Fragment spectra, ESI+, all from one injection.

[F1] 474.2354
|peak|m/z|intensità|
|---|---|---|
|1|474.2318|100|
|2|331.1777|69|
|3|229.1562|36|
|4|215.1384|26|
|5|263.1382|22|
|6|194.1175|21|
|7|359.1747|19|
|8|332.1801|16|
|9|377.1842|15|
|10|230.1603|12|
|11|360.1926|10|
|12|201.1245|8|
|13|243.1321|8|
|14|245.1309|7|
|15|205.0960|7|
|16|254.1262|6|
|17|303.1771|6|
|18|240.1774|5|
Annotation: Unknown. Elutes at 180 s.

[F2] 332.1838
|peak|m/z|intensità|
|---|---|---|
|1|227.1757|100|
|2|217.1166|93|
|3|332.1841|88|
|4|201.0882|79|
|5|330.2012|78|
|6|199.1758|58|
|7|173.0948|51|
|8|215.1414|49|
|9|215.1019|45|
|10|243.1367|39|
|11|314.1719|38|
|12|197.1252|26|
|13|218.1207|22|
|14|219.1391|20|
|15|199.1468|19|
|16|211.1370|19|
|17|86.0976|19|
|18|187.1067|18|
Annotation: Mass differences fit H2O to 314.1719. By mass alone: 86.0976 C5H12N+. Commonly read as 86.0976 (leucine or isoleucine immonium), though other structures fit. Elutes at 86 s.

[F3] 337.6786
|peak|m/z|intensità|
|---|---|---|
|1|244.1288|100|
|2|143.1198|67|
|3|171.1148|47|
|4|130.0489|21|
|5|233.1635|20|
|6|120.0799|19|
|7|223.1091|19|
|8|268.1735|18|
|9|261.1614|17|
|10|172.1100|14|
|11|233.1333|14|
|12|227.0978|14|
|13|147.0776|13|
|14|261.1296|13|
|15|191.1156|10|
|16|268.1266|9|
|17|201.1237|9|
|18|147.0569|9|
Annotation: Unassigned. Elutes at 138 s.

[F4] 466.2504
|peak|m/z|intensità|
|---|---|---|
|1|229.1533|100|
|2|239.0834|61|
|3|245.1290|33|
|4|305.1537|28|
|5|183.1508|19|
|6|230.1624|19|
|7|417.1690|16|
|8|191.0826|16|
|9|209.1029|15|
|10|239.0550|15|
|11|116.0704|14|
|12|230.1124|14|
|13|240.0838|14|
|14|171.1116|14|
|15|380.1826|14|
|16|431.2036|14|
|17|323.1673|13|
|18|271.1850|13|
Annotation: By mass alone: 116.0704 C5H10NO2+. Elutes at 227 s.

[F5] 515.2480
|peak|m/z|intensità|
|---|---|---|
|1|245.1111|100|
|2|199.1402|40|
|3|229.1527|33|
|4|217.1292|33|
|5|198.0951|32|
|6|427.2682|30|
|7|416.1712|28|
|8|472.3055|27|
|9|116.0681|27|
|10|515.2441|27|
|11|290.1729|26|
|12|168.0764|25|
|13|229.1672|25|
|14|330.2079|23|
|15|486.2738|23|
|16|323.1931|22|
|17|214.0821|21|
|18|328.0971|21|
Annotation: Tentative composition C24H36N4NaO7+. This ion alone may not settle the call. Elutes at 240 s.
Annotated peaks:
- 199.1402 C8H20N2NaO2+
- 330.2079 C20H28NO3+ loss of C4H8N3NaO4
- 515.2441 C24H36N4NaO7+ precursor

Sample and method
Source: Staphylococcus warneri
Mass spectrometer: maXis
This injection: extract: methanol; material: bacterial culture supernatant extract; setting: healthy human skin isolate; medium: Tryptic Soy Broth
Title: Staphylococcus healthy skin isolates
Repository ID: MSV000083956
